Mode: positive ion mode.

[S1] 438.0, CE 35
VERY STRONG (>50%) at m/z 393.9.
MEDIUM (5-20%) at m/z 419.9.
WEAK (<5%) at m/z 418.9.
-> Reads as inorganic or metal-containing ion. A better scan would help confirm this. Observed at 504 s.

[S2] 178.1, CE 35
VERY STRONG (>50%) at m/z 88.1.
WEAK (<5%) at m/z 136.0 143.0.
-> Best ion formula, uncertain: C6H12NO3S+. A better scan would help confirm this. Observed at 505 s.

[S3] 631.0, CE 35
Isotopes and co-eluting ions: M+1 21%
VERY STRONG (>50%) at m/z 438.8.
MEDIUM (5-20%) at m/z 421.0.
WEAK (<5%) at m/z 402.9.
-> Reads as inorganic or metal-containing ion. Observed at 505 s.

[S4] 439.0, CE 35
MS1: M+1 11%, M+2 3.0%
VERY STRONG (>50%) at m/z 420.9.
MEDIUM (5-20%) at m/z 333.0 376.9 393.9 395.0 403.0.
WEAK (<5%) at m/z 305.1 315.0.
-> Reads as inorganic or metal-containing ion. Observed at 506 s.

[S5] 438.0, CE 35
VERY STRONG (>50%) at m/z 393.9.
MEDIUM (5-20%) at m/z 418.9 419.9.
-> Reads as inorganic or metal-containing ion. A better scan would help confirm this. Observed at 506 s.

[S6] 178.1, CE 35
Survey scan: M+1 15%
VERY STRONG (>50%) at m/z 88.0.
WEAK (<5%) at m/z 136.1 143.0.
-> Best ion formula, uncertain: C6H12NO3S+. A better scan would help confirm this. Observed at 506 s.

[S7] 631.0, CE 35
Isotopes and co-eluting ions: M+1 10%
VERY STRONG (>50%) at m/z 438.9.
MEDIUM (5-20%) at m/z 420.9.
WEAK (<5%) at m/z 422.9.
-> Reads as inorganic or metal-containing ion. Observed at 507 s.

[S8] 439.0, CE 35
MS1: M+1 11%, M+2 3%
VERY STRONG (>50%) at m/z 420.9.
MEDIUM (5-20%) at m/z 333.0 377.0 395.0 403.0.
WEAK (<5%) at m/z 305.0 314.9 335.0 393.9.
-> Reads as inorganic or metal-containing ion. A better scan would help confirm this. Observed at 508 s.

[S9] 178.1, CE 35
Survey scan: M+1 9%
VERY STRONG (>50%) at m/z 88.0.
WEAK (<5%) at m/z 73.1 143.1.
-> Best ion formula, uncertain: C6H12NO3S+. A better scan would help confirm this. Observed at 508 s.

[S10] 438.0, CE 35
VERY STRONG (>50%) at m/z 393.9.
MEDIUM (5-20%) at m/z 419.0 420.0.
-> Reads as inorganic or metal-containing ion. A better scan would help confirm this. Observed at 508 s.

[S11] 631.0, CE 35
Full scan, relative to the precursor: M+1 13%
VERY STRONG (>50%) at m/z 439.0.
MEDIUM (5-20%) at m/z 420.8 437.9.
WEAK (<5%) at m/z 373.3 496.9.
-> Reads as inorganic or metal-containing ion. Observed at 508 s.

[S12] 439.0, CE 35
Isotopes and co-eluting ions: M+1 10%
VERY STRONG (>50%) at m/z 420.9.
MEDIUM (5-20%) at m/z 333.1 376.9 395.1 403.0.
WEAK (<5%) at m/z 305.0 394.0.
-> Reads as inorganic or metal-containing ion. A better scan would help confirm this. Observed at 509 s.

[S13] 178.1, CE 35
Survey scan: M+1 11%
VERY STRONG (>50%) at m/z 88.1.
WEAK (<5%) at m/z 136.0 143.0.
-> Best ion formula, uncertain: C6H12NO3S+. A better scan would help confirm this. Observed at 509 s.

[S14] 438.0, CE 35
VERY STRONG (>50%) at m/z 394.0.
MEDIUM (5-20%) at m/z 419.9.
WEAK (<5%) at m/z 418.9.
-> Reads as inorganic or metal-containing ion. Observed at 510 s.

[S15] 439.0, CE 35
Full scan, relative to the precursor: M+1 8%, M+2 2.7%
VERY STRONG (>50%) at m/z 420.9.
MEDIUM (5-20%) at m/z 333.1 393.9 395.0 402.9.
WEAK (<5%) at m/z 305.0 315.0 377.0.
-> Reads as inorganic or metal-containing ion. A better scan would help confirm this. Observed at 511 s.

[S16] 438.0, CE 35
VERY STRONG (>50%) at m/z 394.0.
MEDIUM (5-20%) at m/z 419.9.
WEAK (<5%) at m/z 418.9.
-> Reads as inorganic or metal-containing ion. A better scan would help confirm this. Observed at 511 s.

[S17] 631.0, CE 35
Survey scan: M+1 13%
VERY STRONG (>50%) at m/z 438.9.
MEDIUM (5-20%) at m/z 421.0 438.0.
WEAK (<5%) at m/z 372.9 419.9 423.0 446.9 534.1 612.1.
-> Reads as inorganic or metal-containing ion. Observed at 512 s.

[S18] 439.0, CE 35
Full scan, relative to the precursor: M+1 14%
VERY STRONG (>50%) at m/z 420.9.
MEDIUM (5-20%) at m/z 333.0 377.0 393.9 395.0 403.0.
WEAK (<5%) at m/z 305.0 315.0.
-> Reads as inorganic or metal-containing ion. A better scan would help confirm this. Observed at 513 s.

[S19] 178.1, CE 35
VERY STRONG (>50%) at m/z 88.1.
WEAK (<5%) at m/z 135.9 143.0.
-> Best ion formula, uncertain: C6H12NO3S+. A better scan would help confirm this. Observed at 513 s.

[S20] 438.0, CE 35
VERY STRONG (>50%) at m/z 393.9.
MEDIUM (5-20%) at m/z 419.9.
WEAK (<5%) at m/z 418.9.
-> Reads as inorganic or metal-containing ion. A better scan would help confirm this. Observed at 513 s.

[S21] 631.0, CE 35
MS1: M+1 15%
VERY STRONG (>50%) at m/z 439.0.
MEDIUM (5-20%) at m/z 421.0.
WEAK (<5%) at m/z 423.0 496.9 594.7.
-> Reads as inorganic or metal-containing ion. Observed at 513 s.

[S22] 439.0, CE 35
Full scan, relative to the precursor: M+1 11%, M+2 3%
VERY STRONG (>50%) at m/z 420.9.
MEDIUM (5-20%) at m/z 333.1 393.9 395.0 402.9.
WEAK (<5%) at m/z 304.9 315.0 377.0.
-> Reads as inorganic or metal-containing ion. A better scan would help confirm this. Observed at 514 s.

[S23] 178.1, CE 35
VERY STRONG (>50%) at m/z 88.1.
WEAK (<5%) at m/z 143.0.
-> Best ion formula, uncertain: C6H12NO3S+. A better scan would help confirm this. Observed at 514 s.

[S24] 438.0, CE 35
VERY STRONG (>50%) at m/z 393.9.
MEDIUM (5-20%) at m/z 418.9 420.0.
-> Reads as inorganic or metal-containing ion. A better scan would help confirm this. Observed at 515 s.

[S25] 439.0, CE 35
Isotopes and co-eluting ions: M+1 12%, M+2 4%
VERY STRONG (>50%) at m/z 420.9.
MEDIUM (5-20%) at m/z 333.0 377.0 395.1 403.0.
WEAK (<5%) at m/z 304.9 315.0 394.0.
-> Reads as inorganic or metal-containing ion. A better scan would help confirm this. Observed at 516 s.

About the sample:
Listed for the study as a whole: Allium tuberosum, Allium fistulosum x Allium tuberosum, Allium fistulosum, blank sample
Acquired on: LTQ-FT (Thermo Fisher Scientific)
This injection: tissue: leaf; organism: Allium tuberosum; cultivar: Kinumidori
Data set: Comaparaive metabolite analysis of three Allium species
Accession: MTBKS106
